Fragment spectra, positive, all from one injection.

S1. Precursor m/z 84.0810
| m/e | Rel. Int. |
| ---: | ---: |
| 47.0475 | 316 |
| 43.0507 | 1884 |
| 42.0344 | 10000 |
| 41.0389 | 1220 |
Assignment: Likely formula C5H9N ([M+H]+, ion C5H10N+). Class: Organonitrogen compounds. Retention time: 118 s.
Structure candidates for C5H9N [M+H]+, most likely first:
- Isovaleronitrile, CC(C)CC#N, p=16%
- something else, p=84%
Assigned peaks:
- 42.0344 C2H4N+
- 41.0389 C3H5+

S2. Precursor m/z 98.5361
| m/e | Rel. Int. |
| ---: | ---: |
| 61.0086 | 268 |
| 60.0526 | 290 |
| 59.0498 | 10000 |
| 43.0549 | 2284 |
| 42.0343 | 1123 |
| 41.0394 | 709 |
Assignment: Formula: undetermined. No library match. Retention time: 130 s.

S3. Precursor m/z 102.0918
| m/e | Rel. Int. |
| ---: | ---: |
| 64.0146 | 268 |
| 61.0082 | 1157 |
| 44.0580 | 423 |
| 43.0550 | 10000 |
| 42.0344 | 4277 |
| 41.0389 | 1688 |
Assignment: Ion formula probably C5H12NO+. Retention time: 151 s.
Assigned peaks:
- 43.0550 C3H7+
- 42.0344 C2H4N+
- 41.0389 C3H5+

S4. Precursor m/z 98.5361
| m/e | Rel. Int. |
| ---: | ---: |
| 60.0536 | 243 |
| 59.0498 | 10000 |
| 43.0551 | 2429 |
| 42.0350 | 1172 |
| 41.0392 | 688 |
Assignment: Formula: undetermined. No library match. Retention time: 167 s.

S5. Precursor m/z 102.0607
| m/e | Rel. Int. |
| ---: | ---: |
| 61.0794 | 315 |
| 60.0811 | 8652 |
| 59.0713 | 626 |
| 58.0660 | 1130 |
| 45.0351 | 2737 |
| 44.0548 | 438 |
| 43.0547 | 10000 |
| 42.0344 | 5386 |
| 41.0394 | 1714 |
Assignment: Formula: undetermined. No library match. Retention time: 220 s.

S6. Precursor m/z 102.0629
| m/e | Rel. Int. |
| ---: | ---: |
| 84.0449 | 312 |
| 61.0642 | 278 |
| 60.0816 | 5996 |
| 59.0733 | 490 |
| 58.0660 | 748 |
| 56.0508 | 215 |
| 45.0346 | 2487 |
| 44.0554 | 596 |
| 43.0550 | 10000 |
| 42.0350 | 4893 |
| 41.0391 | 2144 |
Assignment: Formula: undetermined. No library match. Retention time: 223 s.

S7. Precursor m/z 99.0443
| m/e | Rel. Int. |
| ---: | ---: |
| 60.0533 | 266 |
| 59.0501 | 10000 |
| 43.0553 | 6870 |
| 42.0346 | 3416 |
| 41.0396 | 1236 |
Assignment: Ion formula probably C5H7O2+. This ion alone may not settle the call. Retention time: 240 s.
Assigned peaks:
- 41.0396 C3H5+

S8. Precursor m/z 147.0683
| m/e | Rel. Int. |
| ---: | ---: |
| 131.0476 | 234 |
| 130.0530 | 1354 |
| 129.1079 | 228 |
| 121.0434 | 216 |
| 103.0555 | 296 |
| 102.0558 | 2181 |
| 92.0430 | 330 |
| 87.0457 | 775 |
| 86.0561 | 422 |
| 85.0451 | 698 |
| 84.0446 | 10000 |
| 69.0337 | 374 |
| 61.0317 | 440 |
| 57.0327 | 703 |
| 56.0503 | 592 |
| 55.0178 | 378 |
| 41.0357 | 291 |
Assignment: Fragments with one fitting formula: 56.0503 C3H6N+. Formula: undetermined. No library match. Retention time: 241 s.

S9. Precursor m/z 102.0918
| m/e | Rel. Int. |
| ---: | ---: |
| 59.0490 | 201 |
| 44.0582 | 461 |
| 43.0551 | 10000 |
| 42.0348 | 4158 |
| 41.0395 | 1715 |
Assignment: Ion formula probably C5H12NO+. Retention time: 254 s.
Assigned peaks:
- 43.0551 C3H7+
- 42.0348 C2H4N+
- 41.0395 C3H5+

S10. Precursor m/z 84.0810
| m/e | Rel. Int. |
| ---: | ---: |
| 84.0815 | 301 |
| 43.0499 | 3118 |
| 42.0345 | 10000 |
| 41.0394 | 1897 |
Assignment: Likely formula C5H9N ([M+H]+, ion C5H10N+). Class: Organonitrogen compounds. Retention time: 303 s.
Structure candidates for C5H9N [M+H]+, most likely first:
- Isovaleronitrile, CC(C)CC#N, p=20%
- something else, p=80%
Assigned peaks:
- 84.0815 precursor
- 42.0345 C2H4N+
- 41.0394 C3H5+

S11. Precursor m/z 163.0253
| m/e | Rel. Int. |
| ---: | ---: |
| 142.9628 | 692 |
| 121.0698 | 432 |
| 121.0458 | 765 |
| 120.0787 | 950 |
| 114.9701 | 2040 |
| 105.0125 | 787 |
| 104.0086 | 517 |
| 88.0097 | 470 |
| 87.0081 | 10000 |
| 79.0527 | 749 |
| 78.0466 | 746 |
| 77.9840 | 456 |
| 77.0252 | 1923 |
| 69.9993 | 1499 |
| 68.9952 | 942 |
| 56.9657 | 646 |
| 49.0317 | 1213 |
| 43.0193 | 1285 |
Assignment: Losses from the precursor: C3H2O3 to 77.0252. Fragments with one fitting formula: 87.0081 C3H3O3+. Formula: undetermined. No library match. Retention time: 384 s.

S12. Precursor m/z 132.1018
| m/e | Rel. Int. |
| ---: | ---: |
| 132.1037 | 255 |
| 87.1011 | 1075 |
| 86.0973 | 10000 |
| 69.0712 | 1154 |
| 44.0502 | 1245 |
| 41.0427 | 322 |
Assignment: Ion formula probably C6H14NO2+. The call may need more than this one scan. Retention time: 391 s.

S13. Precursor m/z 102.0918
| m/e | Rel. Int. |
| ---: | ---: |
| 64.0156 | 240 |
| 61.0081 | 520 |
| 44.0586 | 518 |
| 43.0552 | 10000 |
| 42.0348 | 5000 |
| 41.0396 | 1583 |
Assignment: Ion formula probably C5H12NO+. Retention time: 393 s.
Assigned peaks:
- 43.0552 C3H7+
- 42.0348 C2H4N+

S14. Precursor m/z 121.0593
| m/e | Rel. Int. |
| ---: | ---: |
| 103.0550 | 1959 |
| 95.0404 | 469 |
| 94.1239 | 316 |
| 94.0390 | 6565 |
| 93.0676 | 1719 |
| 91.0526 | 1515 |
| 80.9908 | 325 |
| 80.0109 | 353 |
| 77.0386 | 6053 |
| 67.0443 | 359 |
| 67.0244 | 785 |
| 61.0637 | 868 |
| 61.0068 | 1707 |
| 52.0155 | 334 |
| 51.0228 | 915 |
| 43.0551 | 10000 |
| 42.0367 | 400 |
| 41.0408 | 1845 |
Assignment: Formula: undetermined. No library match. Retention time: 436 s.

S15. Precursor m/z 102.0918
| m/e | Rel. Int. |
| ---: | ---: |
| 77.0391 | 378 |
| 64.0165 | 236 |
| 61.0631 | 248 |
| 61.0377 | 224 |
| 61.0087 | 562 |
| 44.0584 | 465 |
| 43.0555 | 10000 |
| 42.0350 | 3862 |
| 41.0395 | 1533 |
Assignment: Ion formula probably C5H12NO+. This ion alone may not settle the call. Retention time: 463 s.

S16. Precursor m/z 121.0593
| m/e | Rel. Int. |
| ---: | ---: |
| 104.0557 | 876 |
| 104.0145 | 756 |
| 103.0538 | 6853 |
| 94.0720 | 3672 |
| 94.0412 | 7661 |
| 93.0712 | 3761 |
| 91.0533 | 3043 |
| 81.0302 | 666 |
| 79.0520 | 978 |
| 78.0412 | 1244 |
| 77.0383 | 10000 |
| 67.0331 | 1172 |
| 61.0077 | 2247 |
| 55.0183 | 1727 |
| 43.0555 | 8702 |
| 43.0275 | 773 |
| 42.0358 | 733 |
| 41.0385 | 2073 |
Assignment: Formula: undetermined. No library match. Retention time: 487 s.

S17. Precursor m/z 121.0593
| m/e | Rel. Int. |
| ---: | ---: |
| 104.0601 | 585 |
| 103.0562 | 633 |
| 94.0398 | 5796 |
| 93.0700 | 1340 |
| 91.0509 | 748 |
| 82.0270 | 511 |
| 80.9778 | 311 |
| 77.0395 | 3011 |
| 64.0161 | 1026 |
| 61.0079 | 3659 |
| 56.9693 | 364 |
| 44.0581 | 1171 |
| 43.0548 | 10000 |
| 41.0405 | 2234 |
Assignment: Formula: undetermined. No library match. Retention time: 514 s.

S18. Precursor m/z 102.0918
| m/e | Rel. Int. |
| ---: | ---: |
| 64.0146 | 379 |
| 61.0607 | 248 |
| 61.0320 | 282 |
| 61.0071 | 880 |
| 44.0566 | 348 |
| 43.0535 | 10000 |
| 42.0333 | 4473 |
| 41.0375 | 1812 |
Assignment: Ion formula probably C5H12NO+. Retention time: 527 s.
Assigned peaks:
- 43.0535 C3H7+
- 42.0333 C2H4N+
- 41.0375 C3H5+

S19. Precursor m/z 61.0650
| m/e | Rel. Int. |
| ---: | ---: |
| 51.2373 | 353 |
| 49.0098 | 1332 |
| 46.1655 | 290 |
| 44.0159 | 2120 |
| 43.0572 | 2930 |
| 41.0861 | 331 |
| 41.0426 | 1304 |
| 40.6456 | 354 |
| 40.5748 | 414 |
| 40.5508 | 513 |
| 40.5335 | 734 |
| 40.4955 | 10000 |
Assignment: Ion formula probably C3H9O+. Much of the strong signal is not assigned to this ion. Retention time: 573 s.

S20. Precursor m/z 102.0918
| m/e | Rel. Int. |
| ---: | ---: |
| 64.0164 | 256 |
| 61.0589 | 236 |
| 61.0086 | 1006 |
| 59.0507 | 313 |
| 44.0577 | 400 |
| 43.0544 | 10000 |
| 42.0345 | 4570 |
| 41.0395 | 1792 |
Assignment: Ion formula probably C5H12NO+. Retention time: 605 s.
Assigned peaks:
- 43.0544 C3H7+
- 42.0345 C2H4N+
- 41.0395 C3H5+

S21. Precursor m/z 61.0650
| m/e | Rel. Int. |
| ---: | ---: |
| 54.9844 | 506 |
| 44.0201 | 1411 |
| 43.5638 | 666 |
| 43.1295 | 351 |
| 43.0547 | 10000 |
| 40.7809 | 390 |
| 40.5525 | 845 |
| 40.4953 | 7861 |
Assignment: Likely formula C3H8O ([M+H]+, ion C3H9O+). Retention time: 622 s.
Structure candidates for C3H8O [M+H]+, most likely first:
- Methoxyethane, CCOC, p=30%
- propan-2-ol, CC(C)O, p=9%
- 1-propanol, CCCO, p=4%
- something else, p=57%
Assigned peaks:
- 43.0547 C3H7+

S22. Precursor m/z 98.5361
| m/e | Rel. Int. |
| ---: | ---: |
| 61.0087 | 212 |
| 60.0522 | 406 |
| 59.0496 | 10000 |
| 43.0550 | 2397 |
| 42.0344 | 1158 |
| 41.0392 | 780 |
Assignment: Formula: undetermined. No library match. Retention time: 638 s.

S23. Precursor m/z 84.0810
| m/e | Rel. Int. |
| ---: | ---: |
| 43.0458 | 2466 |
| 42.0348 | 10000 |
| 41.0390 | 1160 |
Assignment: Likely formula C5H9N ([M+H]+, ion C5H10N+). Class: Organonitrogen compounds. Retention time: 655 s.
Structure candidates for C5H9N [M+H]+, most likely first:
- Isovaleronitrile, CC(C)CC#N, p=20%
- something else, p=80%
Assigned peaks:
- 42.0348 C2H4N+
- 41.0390 C3H5+

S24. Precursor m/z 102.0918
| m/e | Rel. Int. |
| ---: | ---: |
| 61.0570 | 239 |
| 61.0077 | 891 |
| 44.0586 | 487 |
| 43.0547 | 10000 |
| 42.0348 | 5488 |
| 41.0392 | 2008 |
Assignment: Ion formula probably C5H12NO+. Retention time: 660 s.
Assigned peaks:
- 43.0547 C3H7+
- 42.0348 C2H4N+
- 41.0392 C3H5+

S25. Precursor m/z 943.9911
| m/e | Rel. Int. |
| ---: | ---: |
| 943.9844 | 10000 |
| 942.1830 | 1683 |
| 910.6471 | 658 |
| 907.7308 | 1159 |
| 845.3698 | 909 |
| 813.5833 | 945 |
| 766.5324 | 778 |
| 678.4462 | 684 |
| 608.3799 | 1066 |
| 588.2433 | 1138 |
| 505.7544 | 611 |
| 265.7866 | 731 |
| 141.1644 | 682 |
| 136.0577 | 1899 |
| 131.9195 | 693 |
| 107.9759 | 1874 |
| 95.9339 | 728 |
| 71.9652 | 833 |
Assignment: Fragments with one fitting formula: 141.1644 C10H21+. Formula: undetermined. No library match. Retention time: 671 s.

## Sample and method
Organism or sample type: Fraxinus excelsior
Instrument: 6520 Q-TOF LC/MS (Agilent)
Study design: Untargeted leaf metabolomics of ash (Fraxinus excelsior) trees with low or high susceptibility to ash dieback caused by Hymenoscyphus fraxineus. Five tolerant and five susceptible genotypes were each sampled in triplicate to find discriminating features such as iridoid glycosides.
Genotype: tree genotype H
Material: leaf
Extract: 80% methanol
Health: high susceptibility to ash dieback
Data set: MetaboLights MTBLS372 - GNPS Metabolomic profiling of Fraxinus excelsior genotypes tolerant or susceptible to ash dieback disease reveals changes in iridoid glycosides
Repository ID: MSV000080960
